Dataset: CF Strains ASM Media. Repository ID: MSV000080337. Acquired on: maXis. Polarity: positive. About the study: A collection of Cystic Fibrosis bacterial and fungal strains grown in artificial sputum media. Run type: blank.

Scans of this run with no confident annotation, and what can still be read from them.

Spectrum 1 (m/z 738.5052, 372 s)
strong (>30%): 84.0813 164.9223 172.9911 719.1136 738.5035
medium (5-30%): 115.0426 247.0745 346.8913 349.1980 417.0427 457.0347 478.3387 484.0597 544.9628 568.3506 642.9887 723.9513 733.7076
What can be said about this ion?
Best ion formula, uncertain: C41H73NO8P+. A better scan would help confirm this. Much of the strong signal is not assigned to this ion.

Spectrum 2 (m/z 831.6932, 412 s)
strong (>30%): 184.0730 [C5H15NO4P+]
medium (5-30%): 117.0915 [C6H13O2+] 175.1285 185.0743 205.0927 232.8376 268.8536 355.0693 517.0234 518.8964 539.2331 558.8934 647.5784 689.6251 690.6738 [C45H88NO3+] 690.9925 822.4166 831.6935 [C47H96N2O7P+ (precursor)]
Annotation?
Best ion formula, uncertain: C47H96N2O7P+. Estimated probability 0.74.

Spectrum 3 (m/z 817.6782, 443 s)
strong (>30%): 184.0743
medium (5-30%): 86.1009 104.1045 163.9945 185.0744 187.1664 265.2544 [C18H33O+] 268.8928 340.2922 465.2735 [C21H42N2O7P+] 526.3629 533.1205 669.0403 673.5624 [C38H78N2O5P+] 717.9417 727.5610 762.4900 817.6779 [C46H94N2O7P+ (precursor)]
Annotation?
Likely formula C46H90NO7P ([M+NH4]+, ion C46H94N2O7P+). Class: Glycerophospholipids. Estimated probability 0.74.

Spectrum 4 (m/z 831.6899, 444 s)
strong (>30%): 184.0732 [C5H15NO4P+]
medium (5-30%): 86.0946 94.0368 104.1268 185.0774 209.0171 252.2728 368.3042 423.0233 464.0692 547.1553 551.5115 [C34H67N2O3+] 577.5153 641.8953 647.5838 648.4694 648.6061 831.6924 [C47H96N2O7P+ (precursor)]
What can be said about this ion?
Best ion formula, uncertain: C47H96N2O7P+.

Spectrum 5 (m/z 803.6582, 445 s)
strong (>30%): 184.0734 [C5H15NO4P+]
medium (5-30%): 46.0508 104.1085 115.0846 185.0790 273.9688 280.7121 373.8988 386.0695 409.2768 414.2746 511.1191 530.9835 546.3464 578.9103 661.5848 661.5992 803.6602 [C45H92N2O7P+ (precursor)]
Best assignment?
Best ion formula, uncertain: C45H92N2O7P+.

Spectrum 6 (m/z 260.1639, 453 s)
strong (>30%): 147.0673 175.0627 188.0706 [C11H10NO2+] 260.1644 [C16H22NO2+ (precursor)]
medium (5-30%): 62.0612 [C2H8NO+] 118.0637 142.0688 145.0747 146.0615 148.0685 158.0566 172.0800 175.0269 176.0669 185.1027 186.0529 189.0773 190.9575
Which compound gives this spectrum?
Tentatively 2-heptyl-3-hydroxy-4(1H)-Quinolone, CCCCCCCc1nc2ccccc2c(O)c1O or a related isomer (C16H21NO2, [M+H]+). Estimated probability 0.57.
Possible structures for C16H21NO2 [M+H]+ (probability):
- 0.43 2-heptyl-3-hydroxy-4(1H)-Quinolone, CCCCCCCc1nc2ccccc2c(O)c1O
- 0.57 none of these

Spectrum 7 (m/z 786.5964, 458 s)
strong (>30%): 184.0722 [C5H15NO4P+]
medium (5-30%): 87.0429 [C4H7O2+] 125.0054 146.9891 185.0772 195.0001 229.1248 267.2784 319.0400 345.0464 350.2985 489.2256 546.3141 605.5558 647.5941 666.5027 [C35H73NO8P+] 690.6216 725.5195
Best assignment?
Best ion formula, uncertain: C44H85NO8P+. Estimated probability 0.57.

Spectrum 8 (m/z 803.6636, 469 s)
strong (>30%): 184.0730 [C5H15NO4P+]
medium (5-30%): 141.0966 158.0818 [C7H12NO3+] 185.0800 [C9H13O4+] 186.0760 339.2845 442.2986 463.2175 521.7849 559.2693 605.5980 649.3911 660.6058 [C39H83NO4P+] 661.6002 661.6557 662.6218 [C39H85NO4P+] 663.5980 685.0120
What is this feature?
Best ion formula, uncertain: C45H92N2O7P+.

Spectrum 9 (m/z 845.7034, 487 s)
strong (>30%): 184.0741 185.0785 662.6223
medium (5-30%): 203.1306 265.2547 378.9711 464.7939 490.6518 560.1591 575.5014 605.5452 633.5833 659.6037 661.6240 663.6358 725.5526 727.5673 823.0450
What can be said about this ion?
Best ion formula, uncertain: C48H98N2O7P+. A better scan would help confirm this.

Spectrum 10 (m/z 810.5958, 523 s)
strong (>30%): 184.0734 [C5H15NO4P+]
medium (5-30%): 76.9955 121.1003 [C9H13+] 124.9965 146.9813 173.0802 [C8H13O4+] 184.0440 185.0729 207.9966 239.2389 [C16H31O+] 245.1320 289.1883 475.2096 551.5106 618.6263 712.6892 749.5289 808.5593
Which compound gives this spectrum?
Tentatively the lipid PC 38:4 (C46H84NO8P, [M+H]+). Estimated probability 0.57.

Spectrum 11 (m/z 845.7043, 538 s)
strong (>30%): 184.0732 [C5H15NO4P+]
medium (5-30%): 87.0397 123.1234 185.0743 204.0891 247.2434 [C18H31+] 256.9714 279.0926 366.1445 398.3759 432.2189 534.1675 564.5234 661.6077 701.6146 811.1569 842.6287 845.7033 [C48H98N2O7P+ (precursor)]
Annotation?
Tentatively the lipid PC O-40:2 (C48H94NO7P, [M+NH4]+). A better scan would help confirm this. Estimated probability 0.69.

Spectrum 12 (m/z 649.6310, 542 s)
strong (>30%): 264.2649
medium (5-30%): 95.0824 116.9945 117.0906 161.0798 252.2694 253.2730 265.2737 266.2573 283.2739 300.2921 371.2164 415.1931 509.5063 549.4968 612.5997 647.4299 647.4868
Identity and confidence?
Best ion formula, uncertain: C42H82NO3+. The selected precursor is its M+1 isotope peak.

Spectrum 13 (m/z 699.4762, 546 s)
strong (>30%): 184.0746
medium (5-30%): 87.0398 123.1168 [C9H15+] 165.1702 175.1323 [C9H19O3+] 185.0702 186.1209 187.1176 251.2101 [C15H27N2O+] 370.1264 418.2943 [C25H40NO4+] 440.2486 605.5462 605.7012 632.4276 [C33H63NO8P+] 685.5536 696.6374 697.4861
Annotation?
Best ion formula, uncertain: C37H68N2O8P+.

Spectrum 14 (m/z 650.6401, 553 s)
strong (>30%): 264.2676 [C18H34N+]
medium (5-30%): 70.0034 115.0890 142.1257 216.9952 247.2466 252.2612 253.2701 265.2686 266.2746 269.0852 282.2796 [C18H36NO+] 292.1503 292.2862 352.2815 551.4933 601.6133 647.4208
Identity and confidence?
Best ion formula, uncertain: C42H84NO3+. A better scan would help confirm this. Estimated probability 0.72.

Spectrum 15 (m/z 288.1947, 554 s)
strong (>30%): 175.0629 186.0525 288.1971
medium (5-30%): 64.9024 103.0525 146.0597 [C9H8NO+] 147.0693 158.0943 159.0630 162.0554 [C9H8NO2+] 176.0678 187.0573 188.0718 [C11H10NO2+] 189.0781 202.0835 210.8836 286.1605 286.1907
Identity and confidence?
Best ion formula, uncertain: C18H26NO2+. Estimated probability 0.81.
